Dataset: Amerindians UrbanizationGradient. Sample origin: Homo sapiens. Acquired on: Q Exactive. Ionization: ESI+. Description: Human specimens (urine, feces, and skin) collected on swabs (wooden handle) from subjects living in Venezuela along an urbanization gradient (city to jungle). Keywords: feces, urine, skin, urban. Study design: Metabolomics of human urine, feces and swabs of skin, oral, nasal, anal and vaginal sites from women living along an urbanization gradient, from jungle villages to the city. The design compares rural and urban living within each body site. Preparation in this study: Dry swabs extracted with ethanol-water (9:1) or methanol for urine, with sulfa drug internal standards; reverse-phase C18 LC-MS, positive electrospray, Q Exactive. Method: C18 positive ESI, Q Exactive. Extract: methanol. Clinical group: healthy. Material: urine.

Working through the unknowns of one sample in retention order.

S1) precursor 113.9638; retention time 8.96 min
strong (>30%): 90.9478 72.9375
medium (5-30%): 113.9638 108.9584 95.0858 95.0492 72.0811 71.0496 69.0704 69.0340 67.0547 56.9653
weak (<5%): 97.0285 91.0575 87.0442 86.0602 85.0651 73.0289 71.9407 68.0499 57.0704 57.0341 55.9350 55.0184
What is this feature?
Probably not a sample metabolite as such: iron adduct ion, FeC2H4NO+.

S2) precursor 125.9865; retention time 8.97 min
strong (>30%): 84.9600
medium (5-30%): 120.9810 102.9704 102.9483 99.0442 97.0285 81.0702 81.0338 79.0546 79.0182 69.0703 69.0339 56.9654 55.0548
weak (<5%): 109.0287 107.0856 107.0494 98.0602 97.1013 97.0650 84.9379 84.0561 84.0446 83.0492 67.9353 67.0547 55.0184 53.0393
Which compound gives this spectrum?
Likely inorganic or metal-containing ion. A better scan would help confirm this.

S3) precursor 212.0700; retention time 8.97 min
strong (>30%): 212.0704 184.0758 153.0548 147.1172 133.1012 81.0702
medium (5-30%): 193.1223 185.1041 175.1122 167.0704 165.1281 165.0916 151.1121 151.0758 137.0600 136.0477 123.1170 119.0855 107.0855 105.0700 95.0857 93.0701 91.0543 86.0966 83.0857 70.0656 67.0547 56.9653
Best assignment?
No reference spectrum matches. No formula scored well. Losses from the precursor: CO to 184.0758. By mass alone: 133.1012 C10H13+, 119.0855 C9H11+, 105.0700 C8H9+, 93.0701 C7H9+, 91.0543 C7H7+, 86.0966 C5H12N+, 81.0702 C6H9+, 70.0656 C4H8N+, 67.0547 C5H7+. Often a marker: 91.0543 (benzyl or tropylium), 70.0656 (proline immonium); isomers are possible.

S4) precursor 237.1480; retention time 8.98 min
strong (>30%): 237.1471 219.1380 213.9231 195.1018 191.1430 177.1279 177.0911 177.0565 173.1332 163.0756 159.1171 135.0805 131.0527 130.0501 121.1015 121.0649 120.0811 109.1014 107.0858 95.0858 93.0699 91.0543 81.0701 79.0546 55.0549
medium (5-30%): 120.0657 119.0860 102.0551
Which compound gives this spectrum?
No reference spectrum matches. No formula scored well. Losses from the precursor: H2O to 219.1380, C3H6 to 195.1018, CH2O2 to 191.1430, CH2O2 + H2O to 173.1332. By mass alone: 173.1332 C13H17+, 159.1171 C12H15+, 121.1015 C9H13+, 119.0860 C9H11+, 109.1014 C8H13+, 107.0858 C8H11+, 95.0858 C7H11+, 93.0699 C7H9+, 91.0543 C7H7+, 81.0701 C6H9+, 79.0546 C6H7+, 55.0549 C4H7+. Often a marker: 91.0543 (benzyl or tropylium); isomers are possible.
